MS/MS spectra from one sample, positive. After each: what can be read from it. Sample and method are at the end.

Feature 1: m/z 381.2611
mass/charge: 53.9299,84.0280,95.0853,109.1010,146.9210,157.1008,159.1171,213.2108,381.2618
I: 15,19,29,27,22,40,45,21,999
Ion formula probably C20H38NaO5+. This scan alone may not settle the call. (p = 0.82). Observed at 4.5 min.
Peak assignments: 381.2618 C20H38NaO5+ precursor | 159.1171 C12H15+ | 157.1008 C12H13+ | 109.1010 C8H13+ | 95.0853 C7H11+

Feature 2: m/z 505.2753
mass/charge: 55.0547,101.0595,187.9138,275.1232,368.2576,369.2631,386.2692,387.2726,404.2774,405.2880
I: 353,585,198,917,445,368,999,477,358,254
Low-mass fragments fit 101.0595 C5H9O2+, 55.0547 C4H7+. Formula: undetermined. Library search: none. Observed at 4.5 min.

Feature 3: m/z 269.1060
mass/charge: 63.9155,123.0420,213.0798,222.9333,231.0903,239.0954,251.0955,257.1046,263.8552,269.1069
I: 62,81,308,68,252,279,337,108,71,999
Likely metal adduct ion. (p = 0.94). Observed at 4.5 min.

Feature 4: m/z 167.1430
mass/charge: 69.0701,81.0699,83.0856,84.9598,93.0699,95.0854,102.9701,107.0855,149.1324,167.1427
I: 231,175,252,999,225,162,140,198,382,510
Ion formula C11H19O+; adduct and structure open. (p = 1.00). Observed at 4.4 min.
Peak assignments: 167.1427 C11H19O+ precursor | 149.1324 C11H17+ (loss of H2O) | 107.0855 C8H11+ (loss of C3H8O) | 95.0854 C7H11+ (loss of C4H8O) | 93.0699 C7H9+ (loss of C4H10O) | 83.0856 C6H11+ (loss of C5H8O) | 81.0699 C6H9+ (loss of C5H10O) | 69.0701 C5H9+ (loss of C6H10O)

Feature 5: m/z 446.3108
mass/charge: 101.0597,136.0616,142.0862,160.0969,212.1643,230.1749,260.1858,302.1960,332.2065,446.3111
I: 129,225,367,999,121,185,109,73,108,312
Ion formula probably C23H44NO7+. (p = 0.54). Observed at 3.8 min.
Structure candidates for C23H43NO7 [M+H]+, most likely first: CCC1CCC(C)C(OC2C(C)CC(C)C(OC3OCC(C)(O)C(NC)C3O)C2O)O1 (33%) | not listed (67%)
Peak assignments: 446.3111 C23H44NO7+ precursor | 332.2065 C16H30NO6+ | 302.1960 C15H28NO5+ | 260.1858 C13H26NO4+ | 230.1749 C12H24NO3+ | 212.1643 C12H22NO2+ | 160.0969 C7H14NO3+ | 142.0862 C7H12NO2+ | 101.0597 C5H9O2+

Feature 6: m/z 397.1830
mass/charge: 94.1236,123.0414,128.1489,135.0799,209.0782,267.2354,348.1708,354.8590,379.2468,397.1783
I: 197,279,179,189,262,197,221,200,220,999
Ion formula probably C18H30NaO8+. Observed at 3.8 min.

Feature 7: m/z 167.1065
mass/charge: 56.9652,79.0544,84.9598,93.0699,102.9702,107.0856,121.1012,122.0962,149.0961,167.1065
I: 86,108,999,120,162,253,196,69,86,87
Ion C10H15O2+, likely [M+H]+ of C10H14O2; structure open. Much of the strong signal is not assigned to this ion. Observed at 3.7 min.

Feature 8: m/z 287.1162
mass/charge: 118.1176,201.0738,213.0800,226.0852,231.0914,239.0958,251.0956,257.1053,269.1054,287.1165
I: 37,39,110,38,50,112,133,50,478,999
Likely metal adduct ion. (p = 0.66). Observed at 4.5 min.

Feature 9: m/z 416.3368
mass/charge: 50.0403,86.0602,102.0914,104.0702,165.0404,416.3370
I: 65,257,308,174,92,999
Ion formula probably C23H46NO5+. (p = 0.59). Observed at 4.0 min.
Structure candidates for C23H45NO5 [M+H]+, most likely first: CC(C)CCCOC(=O)CCN(CCCCO)CCC(=O)OCCCC(C)(C)C (12%) | not listed (88%)
Peak assignments: 416.3370 C23H46NO5+ precursor | 104.0702 C4H10NO2+ | 102.0914 C5H12NO+ | 86.0602 C4H8NO+

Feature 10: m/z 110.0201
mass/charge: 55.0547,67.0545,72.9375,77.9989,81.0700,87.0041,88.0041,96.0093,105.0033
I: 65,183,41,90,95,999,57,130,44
Formula: undetermined. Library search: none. Observed at 4.1 min.

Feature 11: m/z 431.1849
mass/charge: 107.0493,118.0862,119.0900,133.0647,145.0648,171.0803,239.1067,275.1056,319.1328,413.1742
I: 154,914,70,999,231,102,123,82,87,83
Ion formula C27H27O5+; adduct and structure open. This scan alone may not settle the call. (p = 0.92). Observed at 4.1 min.
Peak assignments: 413.1742 C27H25O4+ (loss of H2O) | 319.1328 C21H19O3+ | 239.1067 C16H15O2+ | 171.0803 C12H11O+ | 145.0648 C10H9O+ | 133.0647 C9H9O+ | 107.0493 C7H7O+

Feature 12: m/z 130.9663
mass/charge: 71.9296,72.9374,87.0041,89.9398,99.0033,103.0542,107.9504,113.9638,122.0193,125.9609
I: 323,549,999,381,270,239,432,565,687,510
Probably not a sample metabolite as such: iron adduct ion, FeC2H5NO2+. (p = 0.97). Observed at 4.0 min.

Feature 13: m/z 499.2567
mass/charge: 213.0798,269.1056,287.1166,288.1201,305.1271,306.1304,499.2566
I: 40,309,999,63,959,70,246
Ion formula probably C29H36N2NaO4+. Another ion of the same compound would help confirm this. (p = 0.68). Observed at 4.5 min.
Peak assignments: 499.2566 C29H36N2NaO4+ precursor | 305.1271 C17H18N2NaO2+ | 269.1056 C17H14N2Na+

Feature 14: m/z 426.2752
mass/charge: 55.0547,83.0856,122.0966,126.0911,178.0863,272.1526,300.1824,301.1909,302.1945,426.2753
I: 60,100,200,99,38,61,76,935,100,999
Ion formula probably C25H36N3O3+. (p = 0.69). Observed at 4.1 min.
Peak assignments: 426.2753 C25H36N3O3+ precursor | 301.1909 C18H25N2O2+ | 178.0863 C10H12NO2+ | 126.0911 C7H12NO+ | 122.0966 C8H12N+ | 83.0856 C6H11+ | 55.0547 C4H7+

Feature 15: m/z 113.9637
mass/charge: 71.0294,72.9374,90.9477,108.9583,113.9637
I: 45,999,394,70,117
Probably not a sample metabolite as such: iron adduct ion, FeC2H4NO+. (p = 0.97). Observed at 4.6 min.

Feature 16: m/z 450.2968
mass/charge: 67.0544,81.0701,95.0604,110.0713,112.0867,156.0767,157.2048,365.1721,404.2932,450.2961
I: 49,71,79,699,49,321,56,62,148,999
Ion C24H40N3O5+, likely [M+H]+ of C24H39N3O5; structure open. Class: Carboxylic acids and derivatives. (p = 0.76). Observed at 3.9 min.
Peak assignments: 450.2961 C24H40N3O5+ precursor | 156.0767 C6H10N3O2+ | 112.0867 C5H10N3+ | 110.0713 C5H8N3+ | 95.0604 C5H7N2+ | 81.0701 C6H9+ | 67.0544 C5H7+

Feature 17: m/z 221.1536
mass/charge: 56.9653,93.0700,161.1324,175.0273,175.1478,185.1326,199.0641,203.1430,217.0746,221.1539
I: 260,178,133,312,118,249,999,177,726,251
Ion formula probably C14H21O2+. Much of the strong signal is not assigned to this ion. Observed at 4.5 min.

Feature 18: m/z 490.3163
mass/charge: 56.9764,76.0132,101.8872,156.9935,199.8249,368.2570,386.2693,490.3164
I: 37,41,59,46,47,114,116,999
Ion formula probably C28H44NO6+. (p = 0.65). Observed at 4.5 min.
Peak assignments: 490.3164 C28H44NO6+ precursor | 386.2693 C24H36NO3+ | 368.2570 C21H36O5+•

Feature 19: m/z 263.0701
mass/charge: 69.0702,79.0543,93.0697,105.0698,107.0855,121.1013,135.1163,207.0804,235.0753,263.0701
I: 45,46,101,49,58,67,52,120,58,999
Ion formula probably C17H11O3+. Observed at 3.7 min.

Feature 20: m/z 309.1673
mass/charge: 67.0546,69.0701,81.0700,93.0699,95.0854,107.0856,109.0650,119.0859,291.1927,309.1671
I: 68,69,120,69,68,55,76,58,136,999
Ion C15H26NaO5+, likely [M+Na]+ of C15H26O5; structure open. (p = 0.72). Observed at 4.2 min.
Peak assignments: 309.1671 C15H26NaO5+ precursor | 119.0859 C9H11+ | 109.0650 C7H9O+ | 107.0856 C8H11+ | 95.0854 C7H11+ | 93.0699 C7H9+ | 81.0700 C6H9+ | 69.0701 C5H9+ | 67.0546 C5H7+

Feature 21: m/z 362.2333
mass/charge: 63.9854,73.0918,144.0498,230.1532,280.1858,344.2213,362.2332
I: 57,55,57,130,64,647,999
Ion formula C21H32NO4+; adduct and structure open. This scan alone may not settle the call. (p = 0.95). Observed at 4.1 min.
Peak assignments: 362.2332 C21H32NO4+ precursor | 344.2213 C21H30NO3+ (loss of H2O) | 230.1532 C15H20NO+

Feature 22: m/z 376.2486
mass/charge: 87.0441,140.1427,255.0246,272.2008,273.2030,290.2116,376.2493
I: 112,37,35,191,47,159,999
Ion formula probably C22H34NO4+. (p = 0.70). Observed at 4.1 min.
Peak assignments: 376.2493 C22H34NO4+ precursor | 290.2116 C18H28NO2+ (loss of C4H6O2) | 272.2008 C18H26NO+ | 140.1427 C9H18N+ | 87.0441 C4H7O2+

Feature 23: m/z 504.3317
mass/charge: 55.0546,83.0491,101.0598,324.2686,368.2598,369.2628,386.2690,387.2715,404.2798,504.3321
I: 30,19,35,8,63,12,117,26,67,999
Ion C29H46NO6+, likely [M+H]+ of C29H45NO6; structure open. (p = 0.76). Observed at 4.5 min.
Peak assignments: 504.3321 C29H46NO6+ precursor | 404.2798 C24H38NO4+ | 386.2690 C24H36NO3+ | 324.2686 C23H34N+ | 101.0598 C5H9O2+ | 83.0491 C5H7O+ | 55.0546 C4H7+

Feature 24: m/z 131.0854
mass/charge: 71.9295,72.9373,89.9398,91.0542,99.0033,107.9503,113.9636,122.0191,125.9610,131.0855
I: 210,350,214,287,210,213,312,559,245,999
Ion formula probably C10H11+. Much of the strong signal is not assigned to this ion. Observed at 3.7 min.

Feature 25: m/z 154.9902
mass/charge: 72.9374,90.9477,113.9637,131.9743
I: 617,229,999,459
Likely inorganic or metal-containing ion. (p = 0.80). Observed at 4.6 min.

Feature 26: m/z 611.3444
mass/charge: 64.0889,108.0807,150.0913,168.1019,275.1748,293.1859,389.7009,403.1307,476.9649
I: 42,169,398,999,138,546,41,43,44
Ion C33H47N4O7+, likely [M+H]+ of C33H46N4O7; structure open. Class: Tetrapyrroles and derivatives. This scan alone may not settle the call. (p = 0.79). Observed at 4.5 min.
Peak assignments: 293.1859 C16H25N2O3+ | 275.1748 C16H23N2O2+ | 168.1019 C9H14NO2+ | 150.0913 C9H12NO+ | 108.0807 C7H10N+

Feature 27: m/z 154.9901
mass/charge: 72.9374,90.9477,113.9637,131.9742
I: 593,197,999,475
Likely inorganic or metal-containing ion. (p = 0.80). Observed at 4.0 min.

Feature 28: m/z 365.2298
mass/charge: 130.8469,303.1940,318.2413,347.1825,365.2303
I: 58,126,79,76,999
Ion formula probably C19H34NaO5+. This scan alone may not settle the call. Observed at 4.6 min.

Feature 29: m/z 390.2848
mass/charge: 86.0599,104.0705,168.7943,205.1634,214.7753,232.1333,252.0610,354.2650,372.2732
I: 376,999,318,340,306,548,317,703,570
Ion formula probably C20H40NO6+. Observed at 3.9 min.

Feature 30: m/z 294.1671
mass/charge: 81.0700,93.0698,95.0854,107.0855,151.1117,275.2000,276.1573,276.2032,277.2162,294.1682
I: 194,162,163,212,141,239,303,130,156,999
Ion formula probably C14H25NNaO4+. Another ion of the same compound would help confirm this. (p = 0.57). Observed at 3.8 min.
Peak assignments: 294.1682 C14H25NNaO4+ precursor | 276.1573 C14H23NNaO3+ (loss of H2O) | 151.1117 C10H15O+ | 107.0855 C8H11+ | 95.0854 C7H11+ | 93.0698 C7H9+ | 81.0700 C6H9+

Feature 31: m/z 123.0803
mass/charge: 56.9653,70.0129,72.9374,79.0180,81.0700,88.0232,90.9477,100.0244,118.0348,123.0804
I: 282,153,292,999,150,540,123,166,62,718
Ion C8H11O+, likely [M+H]+ of C8H10O; structure open. Observed at 4.4 min.

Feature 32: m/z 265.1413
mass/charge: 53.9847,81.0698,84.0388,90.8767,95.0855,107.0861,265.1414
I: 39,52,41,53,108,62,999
Ion formula probably C13H22NaO4+. This scan alone may not settle the call. (p = 0.71). Observed at 4.2 min.
Structure candidates for C13H22O4 [M+Na]+, most likely first: methyl 2-acetyloxy-1-butylcyclopentane-1-carboxylate, CCCCC1(C(=O)OC)CCCC1OC(C)=O (9%) | COC(=O)C1(CC(C)C)CCCC1OC(C)=O (3%) | not listed (88%)
Peak assignments: 265.1414 C13H22NaO4+ precursor | 107.0861 C8H11+ | 95.0855 C7H11+ | 81.0698 C6H9+

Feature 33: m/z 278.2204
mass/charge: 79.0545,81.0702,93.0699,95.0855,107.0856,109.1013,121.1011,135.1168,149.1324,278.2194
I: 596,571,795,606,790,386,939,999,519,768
Ion formula probably C18H29O2+. The selected precursor is its M+1 isotope peak. (p = 0.61). Observed at 4.1 min.

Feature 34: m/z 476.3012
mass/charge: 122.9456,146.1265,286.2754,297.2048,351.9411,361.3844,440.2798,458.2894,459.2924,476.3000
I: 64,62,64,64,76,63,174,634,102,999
Ion C27H42NO6+, likely [M+H]+ of C27H41NO6; structure open. (p = 0.86). Observed at 4.5 min.
Peak assignments: 476.3000 C27H42NO6+ precursor | 458.2894 C27H40NO5+ (loss of H2O) | 440.2798 C27H38NO4+ (loss of 2 H2O)

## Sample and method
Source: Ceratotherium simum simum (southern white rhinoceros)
Acquired on: Q Exactive
Preparation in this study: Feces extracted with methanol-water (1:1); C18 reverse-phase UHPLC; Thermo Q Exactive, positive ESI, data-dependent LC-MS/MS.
Sex: female
Material: feces
Latitude and longitude as deposited: 32.88 N, 117.23 W
Method: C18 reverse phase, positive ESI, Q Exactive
Extract: methanol-water (1:1)
Setting: zoo
Health: healthy
Project: SD Zoo - Rhino fecal samples 2019
Repository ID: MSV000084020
